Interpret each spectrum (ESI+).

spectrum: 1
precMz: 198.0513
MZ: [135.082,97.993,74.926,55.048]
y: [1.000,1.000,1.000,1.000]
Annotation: Tentative composition C10H9NNaO2+. This ion alone may not settle the call. Some main peaks are unassigned, so the spectrum may be mixed. The spectrum may be mixed. Elutes at 2.2 min.

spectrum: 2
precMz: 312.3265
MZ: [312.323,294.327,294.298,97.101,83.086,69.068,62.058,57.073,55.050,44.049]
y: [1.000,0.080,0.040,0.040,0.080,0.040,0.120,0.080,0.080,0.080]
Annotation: Tentative composition C20H42NO+. Possibly formed in the source. Elutes at 2.2 min.

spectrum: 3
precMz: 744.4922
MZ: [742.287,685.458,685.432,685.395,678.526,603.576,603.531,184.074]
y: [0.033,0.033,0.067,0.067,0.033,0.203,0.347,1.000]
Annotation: Tentatively the lipid PC 30:0 (C38H76NO8P, [M+K]+). This ion alone may not settle the call. (p = 0.63) The spectrum may be mixed. Elutes at 2.2 min.

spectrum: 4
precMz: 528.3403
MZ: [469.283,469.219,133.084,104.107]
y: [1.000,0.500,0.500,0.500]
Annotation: Tentative composition C26H52NNaO6P+. This ion alone may not settle the call. Some main peaks are unassigned, so the spectrum may be mixed. Elutes at 2.2 min.

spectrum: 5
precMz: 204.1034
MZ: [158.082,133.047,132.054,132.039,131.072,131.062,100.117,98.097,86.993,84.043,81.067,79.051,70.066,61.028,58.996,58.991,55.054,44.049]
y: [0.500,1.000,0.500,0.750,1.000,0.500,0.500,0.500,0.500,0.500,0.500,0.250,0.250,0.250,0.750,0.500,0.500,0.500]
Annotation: Fragments with one fitting formula: 98.097 C6H12N+, 70.066 C4H8N+, 61.028 C2H5O2+, 55.054 C4H7+, 44.049 C2H6N+. Commonly read as 70.066 (proline immonium), though other structures fit. No formula scored well. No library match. The spectrum may be mixed. Elutes at 2.3 min.

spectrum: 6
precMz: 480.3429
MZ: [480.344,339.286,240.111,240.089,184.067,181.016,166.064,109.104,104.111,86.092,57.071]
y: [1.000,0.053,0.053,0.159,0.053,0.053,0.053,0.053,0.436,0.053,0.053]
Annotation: The ion is C24H51NO6P+. Elutes at 2.3 min.

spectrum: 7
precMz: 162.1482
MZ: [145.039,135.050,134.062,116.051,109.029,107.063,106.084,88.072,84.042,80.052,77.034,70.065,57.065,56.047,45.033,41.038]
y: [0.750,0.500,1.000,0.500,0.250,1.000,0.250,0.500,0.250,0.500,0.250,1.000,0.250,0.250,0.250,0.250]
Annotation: Fragments with one fitting formula: 45.033 C2H5O+. No formula scored well. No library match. The spectrum may be mixed. Elutes at 2.3 min.

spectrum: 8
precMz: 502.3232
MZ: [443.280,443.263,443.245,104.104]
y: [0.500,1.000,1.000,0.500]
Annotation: Tentative composition C24H50NNaO6P+. This scan alone may not settle the call. The spectrum may be mixed. Elutes at 2.3 min.

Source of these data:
Organism: Homo sapiens
Instrument: ABI Sciex 6600 TripleTOF
Strain: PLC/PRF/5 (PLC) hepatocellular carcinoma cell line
Genotype: wild type
Material: Cultured cells
Sample: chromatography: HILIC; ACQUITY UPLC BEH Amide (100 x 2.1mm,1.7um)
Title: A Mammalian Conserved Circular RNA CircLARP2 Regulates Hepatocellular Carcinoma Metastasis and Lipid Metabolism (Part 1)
